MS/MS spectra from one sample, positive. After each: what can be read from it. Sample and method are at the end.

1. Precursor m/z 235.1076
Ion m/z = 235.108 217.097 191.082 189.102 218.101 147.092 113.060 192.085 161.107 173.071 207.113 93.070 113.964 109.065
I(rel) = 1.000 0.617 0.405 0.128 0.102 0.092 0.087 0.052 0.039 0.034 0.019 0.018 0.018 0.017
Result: Neutral losses: H2O to 217.097, CH2O2 to 189.102. [M+H]+ of C12H14N2O3; best candidate, uncertain: 4-(2-hydroxyethyl)-6,7-dimethyl-1H-quinoxaline-2,3-dione, Cc1cc2[nH]c(=O)c(=O)n(CCO)c2cc1C. (p = 0.55). Retention time: 2.8 min.
Ranked candidates for C12H14N2O3 [M+H]+: 4-(2-hydroxyethyl)-6,7-dimethyl-1H-quinoxaline-2,3-dione, Cc1cc2[nH]c(=O)c(=O)n(CCO)c2cc1C: 0.55; not listed: 0.45

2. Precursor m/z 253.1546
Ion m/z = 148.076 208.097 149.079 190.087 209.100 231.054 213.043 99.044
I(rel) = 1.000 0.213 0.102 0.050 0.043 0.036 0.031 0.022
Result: Neutral losses: C2H7N to 208.097. Main product ions: 208.097 C11H14NO3+, 148.076 C9H10NO+. C13H21N2O3+; most likely C13H17NO3 as [M+NH4]+. No structure assigned. (p = 0.75). Retention time: 2.7 min.
Ranked candidates for C13H17NO3 [M+NH4]+: ethyl 3-(4-acetamidophenyl)propanoate, CCOC(=O)CCc1ccc(NC(C)=O)cc1: 0.10; not listed: 0.90

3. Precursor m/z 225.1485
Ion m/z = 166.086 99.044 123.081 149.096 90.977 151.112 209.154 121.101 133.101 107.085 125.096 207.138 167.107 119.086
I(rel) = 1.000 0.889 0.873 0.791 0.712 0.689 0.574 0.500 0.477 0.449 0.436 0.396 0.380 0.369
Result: Neutral losses: H2O to 207.138. Ion formula C13H21O3+; adduct and structure open. (p = 1.00). Retention time: 2.8 min.

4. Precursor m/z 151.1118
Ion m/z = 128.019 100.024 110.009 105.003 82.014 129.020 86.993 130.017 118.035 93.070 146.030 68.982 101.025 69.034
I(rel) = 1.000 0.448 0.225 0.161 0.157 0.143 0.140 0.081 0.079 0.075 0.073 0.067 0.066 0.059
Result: Ion formula C10H15O+; adduct and structure open. Much of the strong signal is not assigned to this ion. Retention time: 2.9 min.

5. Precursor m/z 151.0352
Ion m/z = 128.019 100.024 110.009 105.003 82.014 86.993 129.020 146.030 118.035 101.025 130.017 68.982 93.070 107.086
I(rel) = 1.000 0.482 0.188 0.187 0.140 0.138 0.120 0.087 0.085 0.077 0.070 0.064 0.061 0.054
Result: Likely magnesium adduct ion: MgC5H7N2O2+. (p = 0.79). Retention time: 3.0 min.

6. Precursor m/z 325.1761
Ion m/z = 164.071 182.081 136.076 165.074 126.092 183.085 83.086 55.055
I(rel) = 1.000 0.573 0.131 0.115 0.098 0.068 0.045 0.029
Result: C16H25N2O5+; most likely C16H24N2O5 as [M+H]+. No structure assigned. A better scan would help confirm this. (p = 0.70). Retention time: 2.7 min.

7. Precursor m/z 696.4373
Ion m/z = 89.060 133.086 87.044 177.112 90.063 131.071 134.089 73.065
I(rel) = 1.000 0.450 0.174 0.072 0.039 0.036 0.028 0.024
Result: Fragments: 133.086 C6H13O3+, 89.060 C4H9O2+, 87.044 C4H7O2+. [M+NH4]+ of C30H62O16, probably HO-PEG15-OH, OCCOCCOCCOCCOCCOCCOCCOCCOCCOCCOCCOCCOCCOCCOCCO. (p = 0.89). Retention time: 2.9 min.
Ranked candidates for C30H62O16 [M+NH4]+: HO-PEG15-OH, OCCOCCOCCOCCOCCOCCOCCOCCOCCOCCOCCOCCOCCOCCOCCO: 0.89; not listed: 0.11

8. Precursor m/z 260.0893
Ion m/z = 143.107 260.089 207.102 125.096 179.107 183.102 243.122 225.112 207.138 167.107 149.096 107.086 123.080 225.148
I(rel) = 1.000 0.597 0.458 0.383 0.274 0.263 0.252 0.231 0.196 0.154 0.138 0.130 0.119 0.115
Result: C12H15NNaO4+; most likely C12H15NO4 as [M+Na]+. No structure assigned. This ion alone may not settle the call. (p = 0.87). Retention time: 2.8 min.

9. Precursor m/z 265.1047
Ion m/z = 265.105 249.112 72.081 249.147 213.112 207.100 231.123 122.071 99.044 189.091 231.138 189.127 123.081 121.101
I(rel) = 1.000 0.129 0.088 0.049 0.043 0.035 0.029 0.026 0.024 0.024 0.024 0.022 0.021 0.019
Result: Tentative composition C12H18NaO5+. A better scan would help confirm this. Retention time: 2.6 min.

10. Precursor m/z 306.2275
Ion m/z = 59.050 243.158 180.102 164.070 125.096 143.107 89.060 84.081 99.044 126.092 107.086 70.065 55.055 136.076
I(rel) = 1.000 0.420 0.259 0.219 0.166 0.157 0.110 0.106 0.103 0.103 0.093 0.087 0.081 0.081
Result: Tentative composition C15H32NO5+. A better scan would help confirm this. (p = 0.75). Retention time: 2.7 min.

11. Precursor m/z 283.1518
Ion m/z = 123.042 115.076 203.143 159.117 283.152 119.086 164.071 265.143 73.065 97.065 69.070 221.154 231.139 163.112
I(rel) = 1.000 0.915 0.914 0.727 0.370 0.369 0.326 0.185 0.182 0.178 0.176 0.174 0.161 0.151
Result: C13H24NaO5+; most likely C13H24O5 as [M+Na]+. No structure assigned. This ion alone may not settle the call. (p = 0.77). Retention time: 2.8 min.

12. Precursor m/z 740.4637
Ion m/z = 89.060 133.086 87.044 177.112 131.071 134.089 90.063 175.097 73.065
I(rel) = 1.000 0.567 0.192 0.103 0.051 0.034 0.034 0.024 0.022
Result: [M+NH4]+ of C32H66O17, probably HO-PEG16-OH, OCCOCCOCCOCCOCCOCCOCCOCCOCCOCCOCCOCCOCCOCCOCCOCCO. (p = 0.84). Retention time: 2.9 min.
Ranked candidates for C32H66O17 [M+NH4]+: HO-PEG16-OH, OCCOCCOCCOCCOCCOCCOCCOCCOCCOCCOCCOCCOCCOCCOCCOCCO: 0.84; not listed: 0.16

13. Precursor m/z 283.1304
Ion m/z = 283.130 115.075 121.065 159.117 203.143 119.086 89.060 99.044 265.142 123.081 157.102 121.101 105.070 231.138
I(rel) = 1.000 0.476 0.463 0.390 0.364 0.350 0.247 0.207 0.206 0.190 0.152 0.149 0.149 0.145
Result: Small ions: 159.117 C12H15+, 121.065 C8H9O+, 115.075 C6H11O2+. No formula scored well. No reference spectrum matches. Retention time: 2.9 min.

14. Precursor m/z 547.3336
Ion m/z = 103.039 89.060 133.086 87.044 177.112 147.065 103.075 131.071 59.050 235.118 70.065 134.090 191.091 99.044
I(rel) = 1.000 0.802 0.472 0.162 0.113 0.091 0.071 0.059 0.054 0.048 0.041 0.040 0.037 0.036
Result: [M+H]+ of C24H50O13, probably dodecaethylene glycol, OCCOCCOCCOCCOCCOCCOCCOCCOCCOCCOCCOCCO. (p = 0.86). Retention time: 2.8 min.
Ranked candidates for C24H50O13 [M+H]+: dodecaethylene glycol, OCCOCCOCCOCCOCCOCCOCCOCCOCCOCCOCCOCCO: 0.86; not listed: 0.14

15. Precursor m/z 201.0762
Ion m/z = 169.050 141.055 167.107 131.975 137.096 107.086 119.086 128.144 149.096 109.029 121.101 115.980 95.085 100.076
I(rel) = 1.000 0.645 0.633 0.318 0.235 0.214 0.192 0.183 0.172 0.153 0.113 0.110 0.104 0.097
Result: Neutral losses: CH4O to 169.050, C2H4O2 to 141.055. Tentative composition C9H13O5+. (p = 0.59). Retention time: 2.7 min.

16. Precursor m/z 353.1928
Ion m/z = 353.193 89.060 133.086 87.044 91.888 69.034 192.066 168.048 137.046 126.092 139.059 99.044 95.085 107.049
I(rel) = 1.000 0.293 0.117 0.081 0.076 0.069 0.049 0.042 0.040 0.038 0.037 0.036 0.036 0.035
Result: Small ions: 133.086 C6H13O3+, 89.060 C4H9O2+, 87.044 C4H7O2+. No formula scored well. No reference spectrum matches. Retention time: 2.8 min.

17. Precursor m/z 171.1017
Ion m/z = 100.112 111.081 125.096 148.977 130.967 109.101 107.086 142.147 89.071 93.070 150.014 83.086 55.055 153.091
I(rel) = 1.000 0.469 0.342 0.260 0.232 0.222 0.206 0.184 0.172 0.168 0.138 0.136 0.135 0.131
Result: Neutral losses: H2O to 153.091, CH2O2 to 125.096, C2H4O2 to 111.081, CH2O2 + H2O to 107.086. C9H15O3+; most likely C9H14O3 as [M+H]+. No structure assigned. Retention time: 2.7 min.

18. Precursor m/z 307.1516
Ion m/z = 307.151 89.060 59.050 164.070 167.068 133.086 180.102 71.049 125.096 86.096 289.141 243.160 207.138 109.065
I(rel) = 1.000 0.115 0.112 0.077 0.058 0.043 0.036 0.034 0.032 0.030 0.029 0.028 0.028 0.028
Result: Neutral losses: H2O to 289.141. Small ions: 133.086 C6H13O3+, 89.060 C4H9O2+, 59.050 C3H7O+. No formula scored well. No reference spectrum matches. Retention time: 2.8 min.

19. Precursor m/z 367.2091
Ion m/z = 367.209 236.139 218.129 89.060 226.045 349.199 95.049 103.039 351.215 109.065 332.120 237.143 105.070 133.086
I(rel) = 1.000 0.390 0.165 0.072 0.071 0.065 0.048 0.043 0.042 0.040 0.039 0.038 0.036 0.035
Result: Neutral losses: H2O to 349.199. Tentatively delta14-9-PhytoF, CCC(O)C=CC(O)C1CC(O)C(CCCCCCCC(=O)O)O1 or a related isomer (C18H32O6, [M+Na]+). A better scan would help confirm this. (p = 0.54). Retention time: 2.9 min.
Ranked candidates for C18H32O6 [M+Na]+: delta14-9-PhytoF, CCC(O)C=CC(O)C1CC(O)C(CCCCCCCC(=O)O)O1: 0.13; delta10-13-PhytoF, CCC1OC(C(O)C=CC(O)CCCCCCCC(=O)O)CC1O: 0.06; delta14-10-PhytoF, CCC(O)C=CC1OC(C(O)CCCCCCCC(=O)O)CC1O: 0.06; FA 18:2+4O, CCC(O)C1CC(O)C(C=CC(O)CCCCCCCC(=O)O)O1: 0.05; CCC(O)C1CC(O)C(CC=CCC(O)CCCCCC(=O)O)O1: 0.04; not listed: 0.66

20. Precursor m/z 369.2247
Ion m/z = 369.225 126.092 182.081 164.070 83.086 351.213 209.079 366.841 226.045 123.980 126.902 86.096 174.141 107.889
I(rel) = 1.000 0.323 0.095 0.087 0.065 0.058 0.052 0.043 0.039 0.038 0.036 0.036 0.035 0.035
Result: Neutral losses: H2O to 351.213. Small ions: 126.092 C7H12NO+, 86.096 C5H12N+, 83.086 C6H11+. No formula scored well. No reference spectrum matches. Retention time: 2.7 min.

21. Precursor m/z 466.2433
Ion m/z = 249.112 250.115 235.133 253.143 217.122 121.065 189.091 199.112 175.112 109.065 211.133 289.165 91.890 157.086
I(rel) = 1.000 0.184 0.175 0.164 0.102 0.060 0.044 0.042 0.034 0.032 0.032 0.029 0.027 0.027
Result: Assigned ions: 253.143 C14H21O4+, 249.112 C14H17O4+, 235.133 C14H19O3+, 217.122 C14H17O2+. Tentative composition C24H36NO8+. (p = 0.77). Retention time: 2.8 min.

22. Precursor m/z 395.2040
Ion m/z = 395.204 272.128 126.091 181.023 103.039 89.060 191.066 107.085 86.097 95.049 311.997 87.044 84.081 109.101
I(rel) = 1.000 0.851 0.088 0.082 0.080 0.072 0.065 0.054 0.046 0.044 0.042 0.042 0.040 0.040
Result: Ion formula C19H32NaO7+; adduct and structure open. This ion alone may not settle the call. Retention time: 3.0 min.

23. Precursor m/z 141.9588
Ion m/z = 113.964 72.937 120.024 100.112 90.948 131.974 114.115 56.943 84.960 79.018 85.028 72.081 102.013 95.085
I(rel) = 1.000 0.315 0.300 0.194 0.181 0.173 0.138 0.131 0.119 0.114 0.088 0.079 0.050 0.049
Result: Likely iron adduct ion: FeC3H4NO2+. (p = 0.97). Retention time: 3.0 min.

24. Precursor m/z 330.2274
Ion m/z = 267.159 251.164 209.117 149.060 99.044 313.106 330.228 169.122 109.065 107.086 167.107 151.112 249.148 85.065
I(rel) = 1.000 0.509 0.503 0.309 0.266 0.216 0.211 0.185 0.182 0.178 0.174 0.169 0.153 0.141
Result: C17H32NO5+; most likely C17H28O5 as [M+NH4]+. No structure assigned. (p = 0.81). Retention time: 3.0 min.
Ranked candidates for C17H28O5 [M+NH4]+: Arteether, CCOC1OC2OC3(C)CCC4C(C)CCC(C1C)C24OO3: 0.22; not listed: 0.78

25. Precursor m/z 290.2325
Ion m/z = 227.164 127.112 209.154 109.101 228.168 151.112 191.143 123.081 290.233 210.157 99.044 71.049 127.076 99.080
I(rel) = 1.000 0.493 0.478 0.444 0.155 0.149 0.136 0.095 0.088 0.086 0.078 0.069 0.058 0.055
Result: C15H32NO4+; most likely C15H28O4 as [M+NH4]+. No structure assigned. (p = 0.84). Retention time: 2.8 min.

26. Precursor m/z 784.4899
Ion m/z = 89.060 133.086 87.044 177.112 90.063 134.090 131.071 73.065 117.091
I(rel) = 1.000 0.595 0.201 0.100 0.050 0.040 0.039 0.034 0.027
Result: [M+NH4]+ of C34H70O18, probably HO-PEG17-OH, OCCOCCOCCOCCOCCOCCOCCOCCOCCOCCOCCOCCOCCOCCOCCOCCOCCO. Class: Organooxygen compounds. (p = 0.86). Retention time: 3.0 min.
Ranked candidates for C34H70O18 [M+NH4]+: HO-PEG17-OH, OCCOCCOCCOCCOCCOCCOCCOCCOCCOCCOCCOCCOCCOCCOCCOCCOCCO: 0.86; not listed: 0.14

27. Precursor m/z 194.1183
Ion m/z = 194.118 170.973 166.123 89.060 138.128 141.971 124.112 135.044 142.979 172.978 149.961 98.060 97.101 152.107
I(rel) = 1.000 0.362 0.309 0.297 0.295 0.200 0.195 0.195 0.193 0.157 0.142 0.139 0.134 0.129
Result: Neutral losses: CO to 166.123, C2H2O to 152.107, C3H9N to 135.044. Ion formula C11H16NO2+; adduct and structure open. (p = 0.92). Retention time: 2.9 min.

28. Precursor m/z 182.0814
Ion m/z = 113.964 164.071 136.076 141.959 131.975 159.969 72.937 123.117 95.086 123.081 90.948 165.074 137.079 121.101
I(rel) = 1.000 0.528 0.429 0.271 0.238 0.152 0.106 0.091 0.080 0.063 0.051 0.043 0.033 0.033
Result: Neutral losses: H2O to 164.071, CH2O2 to 136.076. Peaks explained: 164.071 C9H10NO2+, 136.076 C8H10NO+, 123.081 C8H11O+, 95.086 C7H11+. C9H12NO3+; most likely C9H11NO3 as [M+H]+. No structure assigned. Much of the strong signal is not assigned to this ion. Retention time: 2.9 min.

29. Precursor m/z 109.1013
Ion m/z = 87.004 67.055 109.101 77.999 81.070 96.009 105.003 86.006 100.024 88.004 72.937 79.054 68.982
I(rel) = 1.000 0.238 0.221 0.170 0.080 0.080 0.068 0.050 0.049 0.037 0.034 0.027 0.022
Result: Neutral losses: C3H6 to 67.055. Ion formula C8H13+; adduct and structure open. A better scan would help confirm this. Much of the strong signal is not assigned to this ion. Retention time: 2.9 min.

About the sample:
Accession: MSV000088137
